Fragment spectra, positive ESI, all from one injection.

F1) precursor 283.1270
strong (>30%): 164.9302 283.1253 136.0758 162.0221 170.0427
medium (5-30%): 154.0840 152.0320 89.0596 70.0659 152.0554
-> Ion formula C11H20N2NaO5+; adduct and structure open. Another ion of the same compound would help confirm this. (p = 0.91). Retention 48 s.
Annotated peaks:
  70.0659: C4H8N+
  89.0596: C4H9O2+ (loss of C7H11N2NaO3)
  136.0758: C8H10NO+ (loss of C3H10NNaO4)
  152.0320: C5H7NNaO3+ (loss of C6H13NO2)
  152.0554: C4H10NO5+ (loss of C7H10NNa)
  154.0840: C6H13NNaO2+ (loss of C5H7NO3)
  170.0427: C5H9NNaO4+ (loss of C6H11NO)
  283.1253: C11H20N2NaO5+ (precursor)

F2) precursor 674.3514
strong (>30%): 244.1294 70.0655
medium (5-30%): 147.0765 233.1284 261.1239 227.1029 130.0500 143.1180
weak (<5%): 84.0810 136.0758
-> Tentatively CC(N)C(=O)NC(C(=O)N1CCCC1C(=O)NC(Cc1ccc(O)cc1)C(=O)N1CCCC1C(=O)NC(CCC(N)=O)C(=O)O)C(C)C or a related isomer (C32H47N7O9, [M+H]+). Class: Carboxylic acids and derivatives. (p = 0.56). Retention 128 s.
Ranked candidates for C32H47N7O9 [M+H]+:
  CC(N)C(=O)NC(C(=O)N1CCCC1C(=O)NC(Cc1ccc(O)cc1)C(=O)N1CCCC1C(=O)NC(CCC(N)=O)C(=O)O)C(C)C 0.56
  none of these 0.44
Annotated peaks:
  70.0655: C4H8N+
  84.0810: C5H10N+
  130.0500: C5H8NO3+
  143.1180: C7H15N2O+
  147.0765: C5H11N2O3+
  227.1029: C10H15N2O4+
  233.1284: C13H17N2O2+
  244.1294: C10H18N3O4+
  261.1239: C14H17N2O3+

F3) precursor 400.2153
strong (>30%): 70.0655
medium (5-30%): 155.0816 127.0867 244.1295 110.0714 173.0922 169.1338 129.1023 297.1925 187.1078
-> Low-mass fragments fit 173.0922 C7H13N2O3+, 169.1338 C9H17N2O+, 155.0816 C7H11N2O2+, 129.1023 C6H13N2O+, 127.0867 C6H11N2O+, 110.0714 C5H8N3+, 70.0655 C4H8N+. Often a marker: 110.0714 (histidine immonium), 70.0655 (proline immonium); isomers are possible. Retention 59 s.

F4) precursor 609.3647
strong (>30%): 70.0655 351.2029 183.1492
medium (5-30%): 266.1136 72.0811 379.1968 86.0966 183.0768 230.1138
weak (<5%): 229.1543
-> C29H49N6O8+; most likely C29H48N6O8 as [M+H]+. No structure assigned. (p = 0.72). Retention 386 s.
Annotated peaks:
  70.0655: C4H8N+
  72.0811: C4H10N+
  86.0966: C5H12N+
  183.0768: C8H11N2O3+
  183.1492: C10H19N2O+
  229.1543: C11H21N2O3+
  230.1138: C9H16N3O4+
  266.1136: C12H16N3O4+
  379.1968: C18H27N4O5+

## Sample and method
Organism or sample type: Bacteroides thetaiotaomicron
Mass spectrometer: Q Exactive
Study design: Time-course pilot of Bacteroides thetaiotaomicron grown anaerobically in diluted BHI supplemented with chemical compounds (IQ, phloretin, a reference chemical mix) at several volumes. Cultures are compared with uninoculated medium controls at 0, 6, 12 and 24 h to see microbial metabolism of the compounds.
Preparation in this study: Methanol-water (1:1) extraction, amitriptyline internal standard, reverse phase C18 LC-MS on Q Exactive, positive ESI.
Sample: material: culture supernatant; medium: diluted BHI; method: C18 reverse phase, positive ESI, Q Exactive; strain: VPI-5482; treatment: IQ; extract: methanol-water (1:1); time: 0 h; dose: 100 uL; setting: anaerobic
Project: Bacteroides thetaiotaomicron
